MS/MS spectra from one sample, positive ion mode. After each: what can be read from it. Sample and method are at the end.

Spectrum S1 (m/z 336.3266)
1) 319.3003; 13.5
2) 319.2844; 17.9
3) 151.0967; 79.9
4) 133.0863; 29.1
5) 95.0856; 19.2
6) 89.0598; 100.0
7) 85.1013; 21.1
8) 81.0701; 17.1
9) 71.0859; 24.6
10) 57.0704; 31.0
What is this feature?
The ion is C22H42NO+. This scan alone may not settle the call. Much of the strong signal is not assigned to this ion. Observed at 365 s.

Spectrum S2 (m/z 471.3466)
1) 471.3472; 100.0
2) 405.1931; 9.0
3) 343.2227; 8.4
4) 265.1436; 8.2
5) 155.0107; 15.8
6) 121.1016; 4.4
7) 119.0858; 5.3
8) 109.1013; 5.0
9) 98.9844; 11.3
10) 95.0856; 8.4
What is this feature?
The ion is C30H47O4+. Observed at 367 s.
Peak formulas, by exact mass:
  471.3472: precursor
  265.1436: C15H21O4+
  121.1016: C9H13+
  119.0858: C9H11+
  109.1013: C8H13+
  95.0856: C7H11+

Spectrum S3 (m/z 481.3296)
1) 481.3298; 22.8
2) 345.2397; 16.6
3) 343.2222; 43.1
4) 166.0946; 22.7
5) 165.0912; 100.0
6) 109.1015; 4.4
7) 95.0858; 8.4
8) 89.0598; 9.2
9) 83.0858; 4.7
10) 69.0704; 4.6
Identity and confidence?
Best ion formula, uncertain: C29H46NaO4+. Observed at 367 s.
Peak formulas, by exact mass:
  481.3298: precursor
  345.2397: C20H34NaO3+
  165.0912: C10H13O2+
  109.1015: C8H13+
  95.0858: C7H11+
  83.0858: C6H11+
  69.0704: C5H9+

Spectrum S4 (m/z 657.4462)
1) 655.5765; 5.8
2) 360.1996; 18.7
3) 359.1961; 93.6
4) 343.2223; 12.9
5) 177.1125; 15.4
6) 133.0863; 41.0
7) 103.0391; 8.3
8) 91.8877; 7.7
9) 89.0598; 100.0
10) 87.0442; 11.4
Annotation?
Low-mass fragments fit 133.0863 C6H13O3+, 103.0391 C4H7O3+, 89.0598 C4H9O2+, 87.0442 C4H7O2+. Observed at 368 s.

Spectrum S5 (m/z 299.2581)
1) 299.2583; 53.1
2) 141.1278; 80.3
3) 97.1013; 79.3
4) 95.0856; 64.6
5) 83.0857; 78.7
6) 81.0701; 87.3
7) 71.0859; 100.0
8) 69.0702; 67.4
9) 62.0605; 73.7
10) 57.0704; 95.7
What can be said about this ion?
Ion C18H35O3+, likely [M+H]+ of C18H34O3; structure open. Observed at 369 s.
Possible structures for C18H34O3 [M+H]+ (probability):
  9-Oxooctadecanoic acid, CCCCCCCCCC(=O)CCCCCCCC(=O)O 46%
  10-Oxooctadecanoic acid, CCCCCCCCC(=O)CCCCCCCCC(=O)O 5%
  FA 18:1+1O, CCCCCCCCC1OC1CCCCCCCC(=O)O 4%
  other 45%
Peak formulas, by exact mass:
  299.2583: precursor
  141.1278: C9H17O+
  97.1013: C7H13+
  95.0856: C7H11+
  83.0857: C6H11+
  81.0701: C6H9+
  71.0859: C5H11+
  69.0702: C5H9+
  57.0704: C4H9+

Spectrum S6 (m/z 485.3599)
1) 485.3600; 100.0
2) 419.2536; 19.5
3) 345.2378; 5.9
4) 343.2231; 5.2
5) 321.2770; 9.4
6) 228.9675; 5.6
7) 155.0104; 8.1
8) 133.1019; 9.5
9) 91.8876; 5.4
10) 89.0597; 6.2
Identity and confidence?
The ion is C29H50NaO4+. Another ion of the same compound would help confirm this. Observed at 370 s.

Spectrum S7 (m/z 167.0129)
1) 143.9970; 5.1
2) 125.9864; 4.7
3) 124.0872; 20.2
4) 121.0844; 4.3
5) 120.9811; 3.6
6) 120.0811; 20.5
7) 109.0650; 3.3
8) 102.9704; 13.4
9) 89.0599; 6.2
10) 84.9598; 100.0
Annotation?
Likely calcium adduct ion: CaC5H7N2O2+. Observed at 370 s.

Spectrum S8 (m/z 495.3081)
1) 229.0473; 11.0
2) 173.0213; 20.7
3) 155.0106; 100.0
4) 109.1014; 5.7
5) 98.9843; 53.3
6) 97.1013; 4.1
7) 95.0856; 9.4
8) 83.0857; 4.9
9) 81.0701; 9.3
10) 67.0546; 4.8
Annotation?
Ion C24H48O8P+, likely [M+H]+ of C24H47O8P; structure open. Observed at 371 s.
Peak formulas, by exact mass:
  229.0473: C6H14O7P+
  173.0213: C3H10O6P+
  155.0106: C3H8O5P+
  109.1014: C8H13+
  98.9843: H4O4P+
  97.1013: C7H13+
  95.0856: C7H11+
  83.0857: C6H11+
  81.0701: C6H9+
  67.0546: C5H7+

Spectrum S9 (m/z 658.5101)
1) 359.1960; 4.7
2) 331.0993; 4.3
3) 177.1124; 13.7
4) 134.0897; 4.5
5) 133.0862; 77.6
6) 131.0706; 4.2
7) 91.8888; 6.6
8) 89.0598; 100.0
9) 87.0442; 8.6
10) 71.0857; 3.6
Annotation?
Ion C33H72NO11+, likely [M+NH4]+ of C33H68O11; structure open. Observed at 372 s.
Possible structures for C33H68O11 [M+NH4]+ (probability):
  C13-Alcohol-10-ethoxylate, CCCCCCCCCCCCCOCCOCCOCCOCCOCCOCCOCCOCCOCCOCCO 23%
  CCCCCCCCCCCC(C)OCCOCCOCCOCCOCCOCCOCCOCCOCCOCCO 20%
  CC(C)CCCCCCCCCCOCCOCCOCCOCCOCCOCCOCCOCCOCCOCCO 5%
  other 52%
Peak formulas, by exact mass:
  177.1124: C8H17O4+
  133.0862: C6H13O3+
  131.0706: C6H11O3+
  89.0598: C4H9O2+
  87.0442: C4H7O2+

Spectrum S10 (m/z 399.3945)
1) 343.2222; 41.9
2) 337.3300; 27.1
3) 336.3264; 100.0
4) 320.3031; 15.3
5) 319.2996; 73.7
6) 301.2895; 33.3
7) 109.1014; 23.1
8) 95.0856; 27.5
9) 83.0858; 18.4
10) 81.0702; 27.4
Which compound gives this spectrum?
Low-mass fragments fit 109.1014 C8H13+, 95.0856 C7H11+, 83.0858 C6H11+, 81.0702 C6H9+. Observed at 372 s.

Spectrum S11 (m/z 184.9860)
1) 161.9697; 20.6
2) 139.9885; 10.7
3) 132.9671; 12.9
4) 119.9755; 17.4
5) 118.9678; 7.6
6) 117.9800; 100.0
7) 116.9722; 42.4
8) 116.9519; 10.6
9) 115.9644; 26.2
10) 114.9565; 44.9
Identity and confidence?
Reads as inorganic or metal-containing ion. This scan alone may not settle the call. Observed at 375 s.

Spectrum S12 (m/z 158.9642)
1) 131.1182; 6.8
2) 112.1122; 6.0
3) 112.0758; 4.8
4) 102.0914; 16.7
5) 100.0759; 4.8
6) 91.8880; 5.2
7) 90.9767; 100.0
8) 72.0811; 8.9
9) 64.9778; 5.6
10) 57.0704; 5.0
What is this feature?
Unknown. Observed at 375 s.

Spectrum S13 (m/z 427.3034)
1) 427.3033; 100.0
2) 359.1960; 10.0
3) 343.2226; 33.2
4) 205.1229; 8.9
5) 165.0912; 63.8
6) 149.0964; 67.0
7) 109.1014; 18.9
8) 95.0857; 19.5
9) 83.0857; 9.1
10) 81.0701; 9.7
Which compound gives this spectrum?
Low-mass fragments fit 149.0964 C10H13O+, 109.1014 C8H13+, 95.0857 C7H11+, 83.0857 C6H11+, 81.0701 C6H9+. Observed at 376 s.

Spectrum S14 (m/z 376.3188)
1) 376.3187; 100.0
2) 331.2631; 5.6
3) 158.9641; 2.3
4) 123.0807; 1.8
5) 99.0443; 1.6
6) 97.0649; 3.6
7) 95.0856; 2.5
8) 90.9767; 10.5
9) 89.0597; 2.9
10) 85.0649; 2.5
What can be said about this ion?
Low-mass fragments fit 123.0807 C8H11O+, 99.0443 C5H7O2+, 97.0649 C6H9O+, 95.0856 C7H11+, 89.0597 C4H9O2+, 85.0649 C5H9O+. Observed at 376 s.

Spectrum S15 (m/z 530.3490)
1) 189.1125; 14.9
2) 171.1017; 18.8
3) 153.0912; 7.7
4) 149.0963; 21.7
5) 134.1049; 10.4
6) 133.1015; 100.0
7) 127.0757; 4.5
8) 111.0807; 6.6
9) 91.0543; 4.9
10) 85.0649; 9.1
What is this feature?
Ion C31H48NO6+, likely [M+NH4]+ of C31H44O6; structure open. Observed at 377 s.
Peak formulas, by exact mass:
  189.1125: C9H17O4+
  171.1017: C9H15O3+
  153.0912: C9H13O2+
  149.0963: C10H13O+
  133.1015: C10H13+
  127.0757: C7H11O2+
  111.0807: C7H11O+
  91.0543: C7H7+
  85.0649: C5H9O+

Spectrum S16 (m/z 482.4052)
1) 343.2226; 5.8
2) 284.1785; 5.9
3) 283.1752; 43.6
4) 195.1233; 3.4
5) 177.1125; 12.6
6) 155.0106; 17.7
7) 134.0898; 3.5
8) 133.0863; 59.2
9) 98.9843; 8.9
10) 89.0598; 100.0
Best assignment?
Ion C25H56NO7+, likely [M+NH4]+ of C25H52O7; structure open. Observed at 377 s.
Possible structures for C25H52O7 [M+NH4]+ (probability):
  CCCCCCCCCCCCCOCCOCCOCCOCCOCCOCCO 27%
  CCCCCCCCCCCC(C)OCCOCCOCCOCCOCCOCCO (in silico) 8%
  other 65%
Peak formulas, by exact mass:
  283.1752: C12H27O7+

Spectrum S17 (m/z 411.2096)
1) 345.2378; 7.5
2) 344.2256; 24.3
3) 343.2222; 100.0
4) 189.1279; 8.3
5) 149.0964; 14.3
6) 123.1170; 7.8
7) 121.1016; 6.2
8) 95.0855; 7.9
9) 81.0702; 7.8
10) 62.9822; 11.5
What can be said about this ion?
Low-mass fragments fit 149.0964 C10H13O+, 123.1170 C9H15+, 121.1016 C9H13+, 95.0855 C7H11+, 81.0702 C6H9+. Observed at 378 s.

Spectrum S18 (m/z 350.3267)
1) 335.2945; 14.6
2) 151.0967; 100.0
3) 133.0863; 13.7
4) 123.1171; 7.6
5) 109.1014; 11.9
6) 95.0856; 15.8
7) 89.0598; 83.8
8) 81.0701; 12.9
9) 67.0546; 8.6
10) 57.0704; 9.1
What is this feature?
[M+NH4]+ of C19H40O4; a weak lead is 2-[2-(2-tridecoxyethoxy)ethoxy]ethanol, CCCCCCCCCCCCCOCCOCCOCCO or something close to it. Observed at 379 s.
Possible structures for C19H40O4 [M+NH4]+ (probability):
  2-[2-(2-tridecoxyethoxy)ethoxy]ethanol, CCCCCCCCCCCCCOCCOCCOCCO 38%
  2-[2-(2-tridecan-2-yloxyethoxy)ethoxy]ethanol, CCCCCCCCCCCC(C)OCCOCCOCCO 5%
  2-[2-[2-(11-methyldodecoxy)ethoxy]ethoxy]ethanol, CC(C)CCCCCCCCCCOCCOCCOCCO 4%
  other 53%
Peak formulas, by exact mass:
  151.0967: C6H15O4+
  123.1171: C9H15+
  109.1014: C8H13+
  95.0856: C7H11+
  81.0701: C6H9+
  67.0546: C5H7+
  57.0704: C4H9+

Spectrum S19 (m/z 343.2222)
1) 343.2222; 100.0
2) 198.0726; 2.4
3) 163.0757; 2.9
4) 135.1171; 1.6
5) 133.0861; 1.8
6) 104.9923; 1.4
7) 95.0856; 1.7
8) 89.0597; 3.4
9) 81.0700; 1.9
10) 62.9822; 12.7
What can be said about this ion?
Low-mass fragments fit 135.1171 C10H15+, 133.0861 C6H13O3+, 95.0856 C7H11+, 89.0597 C4H9O2+, 81.0700 C6H9+. Observed at 379 s.

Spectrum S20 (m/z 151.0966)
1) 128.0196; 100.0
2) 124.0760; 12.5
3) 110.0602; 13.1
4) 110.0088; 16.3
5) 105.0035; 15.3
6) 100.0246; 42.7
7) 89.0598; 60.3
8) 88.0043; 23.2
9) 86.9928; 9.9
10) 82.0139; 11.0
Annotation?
The ion is C6H15O4+. Much of the strong signal is not assigned to this ion. Observed at 380 s.

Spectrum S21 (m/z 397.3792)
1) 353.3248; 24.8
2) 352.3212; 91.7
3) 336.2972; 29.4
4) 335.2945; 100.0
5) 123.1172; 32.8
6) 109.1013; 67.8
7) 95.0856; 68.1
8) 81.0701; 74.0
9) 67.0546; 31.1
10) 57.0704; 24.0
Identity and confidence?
Best ion formula, uncertain: C24H49N2O2+. Another ion of the same compound would help confirm this. Observed at 381 s.
Peak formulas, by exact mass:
  352.3212: C22H42NO2+ loss of C2H7N
  123.1172: C9H15+
  109.1013: C8H13+
  95.0856: C7H11+
  81.0701: C6H9+
  67.0546: C5H7+
  57.0704: C4H9+

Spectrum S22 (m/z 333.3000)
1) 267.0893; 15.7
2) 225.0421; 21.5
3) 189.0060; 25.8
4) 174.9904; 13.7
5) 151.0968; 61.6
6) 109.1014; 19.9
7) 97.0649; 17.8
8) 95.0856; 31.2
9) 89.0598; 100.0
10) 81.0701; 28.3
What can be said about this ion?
Ion C19H41O4+, likely [M+H]+ of C19H40O4; structure open. Observed at 381 s.
Possible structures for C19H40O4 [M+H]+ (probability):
  2-[2-(2-tridecoxyethoxy)ethoxy]ethanol, CCCCCCCCCCCCCOCCOCCOCCO 49%
  other 51%
Peak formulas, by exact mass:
  151.0968: C6H15O4+
  109.1014: C8H13+
  97.0649: C6H9O+
  95.0856: C7H11+
  81.0701: C6H9+

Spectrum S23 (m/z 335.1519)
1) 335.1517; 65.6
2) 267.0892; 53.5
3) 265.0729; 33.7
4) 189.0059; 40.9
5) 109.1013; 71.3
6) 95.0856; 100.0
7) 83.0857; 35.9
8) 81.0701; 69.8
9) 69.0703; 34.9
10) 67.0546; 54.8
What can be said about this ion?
Losses from the precursor: C5H8 to 267.0892. Low-mass fragments fit 109.1013 C8H13+, 95.0856 C7H11+, 83.0857 C6H11+, 81.0701 C6H9+, 69.0703 C5H9+, 67.0546 C5H7+. Observed at 382 s.

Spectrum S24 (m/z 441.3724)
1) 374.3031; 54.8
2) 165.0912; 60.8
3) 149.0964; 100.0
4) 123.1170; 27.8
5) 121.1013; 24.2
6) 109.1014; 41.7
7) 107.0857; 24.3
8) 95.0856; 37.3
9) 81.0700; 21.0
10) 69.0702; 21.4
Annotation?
Ion C30H49O2+, likely [M+H]+ of C30H48O2; structure open. Observed at 382 s.
Possible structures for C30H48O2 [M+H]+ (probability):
  allobetulone, CC1(C)CCC23CCC4(C)C(CCC5C6(C)CCC(=O)C(C)(C)C6CCC54C)C2C1OC3 8%
  Canophyllal, CC1C(=O)CCC2C1(C)CCC1C2(C)CCC2(C)C3CC(C)(C)CCC3(C=O)CCC12C 6%
  other 86%
Peak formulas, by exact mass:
  165.0912: C10H13O2+
  149.0964: C10H13O+
  123.1170: C9H15+
  121.1013: C9H13+
  109.1014: C8H13+
  107.0857: C8H11+
  95.0856: C7H11+
  81.0700: C6H9+
  69.0702: C5H9+

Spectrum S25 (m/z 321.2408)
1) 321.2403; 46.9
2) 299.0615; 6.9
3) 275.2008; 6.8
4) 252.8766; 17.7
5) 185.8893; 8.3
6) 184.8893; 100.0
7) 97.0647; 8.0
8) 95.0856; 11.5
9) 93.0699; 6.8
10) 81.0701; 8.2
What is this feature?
Best ion formula, uncertain: C18H34NaO3+. Another ion of the same compound would help confirm this. Much of the strong signal is not assigned to this ion. Observed at 383 s.

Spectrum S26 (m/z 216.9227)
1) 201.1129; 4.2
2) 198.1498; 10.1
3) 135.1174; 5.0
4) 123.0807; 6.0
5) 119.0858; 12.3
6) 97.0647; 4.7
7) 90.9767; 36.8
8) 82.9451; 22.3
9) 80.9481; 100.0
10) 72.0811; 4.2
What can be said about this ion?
Likely salt cluster ion: C2O2ClF3Na3+. Observed at 384 s.

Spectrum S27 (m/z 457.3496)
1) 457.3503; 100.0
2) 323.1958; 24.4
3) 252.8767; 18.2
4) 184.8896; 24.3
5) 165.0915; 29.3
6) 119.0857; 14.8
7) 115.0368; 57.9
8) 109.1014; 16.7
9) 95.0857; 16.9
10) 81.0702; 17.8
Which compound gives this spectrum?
Low-mass fragments fit 165.0915 C10H13O2+, 119.0857 C9H11+, 109.1014 C8H13+, 95.0857 C7H11+, 81.0702 C6H9+. Observed at 386 s.

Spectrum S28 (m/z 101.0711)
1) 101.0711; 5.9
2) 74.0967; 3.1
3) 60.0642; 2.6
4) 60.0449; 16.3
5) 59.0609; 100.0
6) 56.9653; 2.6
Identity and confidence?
Ion C4H9N2O+, likely [M+H]+ of C4H8N2O; structure open. Observed at 387 s.
Possible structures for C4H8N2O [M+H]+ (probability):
  N-(1-aminoethenyl)acetamide, C=C(N)NC(C)=O 19%
  N-(methyliminomethyl)acetamide, CN=CNC(C)=O 7%
  other 74%
Peak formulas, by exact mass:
  101.0711: precursor
  60.0449: C2H6NO+ loss of C2H3N
  59.0609: C2H7N2+ loss of C2H2O

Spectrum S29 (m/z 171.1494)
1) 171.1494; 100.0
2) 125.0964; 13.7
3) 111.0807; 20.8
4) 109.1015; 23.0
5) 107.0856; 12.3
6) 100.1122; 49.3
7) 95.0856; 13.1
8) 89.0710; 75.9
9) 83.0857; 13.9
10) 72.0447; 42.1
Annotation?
Ion C9H19N2O+, likely [M+H]+ of C9H18N2O; structure open. Observed at 387 s.
Peak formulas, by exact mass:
  171.1494: precursor
  125.0964: C8H13O+ loss of CH6N2
  111.0807: C7H11O+ loss of C2H8N2
  109.1015: C8H13+ loss of CH6N2O
  107.0856: C8H11+ loss of CH8N2O
  100.1122: C6H14N+ loss of C3H5NO
  95.0856: C7H11+ loss of C2H8N2O
  89.0710: C3H9N2O+ loss of C6H10
  83.0857: C6H11+ loss of C3H8N2O
  72.0447: C3H6NO+ loss of C6H13N

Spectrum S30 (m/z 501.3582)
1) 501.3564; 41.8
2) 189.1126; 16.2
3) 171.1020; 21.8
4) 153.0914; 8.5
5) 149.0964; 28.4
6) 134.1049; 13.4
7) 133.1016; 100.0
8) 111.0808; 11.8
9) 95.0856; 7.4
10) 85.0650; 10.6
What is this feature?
Candidate ion formulas, none certain: C31H49O5+ (score 0.80, explains 81%). Assuming C31H49O5+: assigned ions: 189.1126 C9H17O4+, 171.1020 C9H15O3+, 153.0914 C9H13O2+, 149.0964 C10H13O+, 133.1016 C10H13+, 111.0808 C7H11O+, 95.0856 C7H11+, 85.0650 C5H9O+. Observed at 387 s.
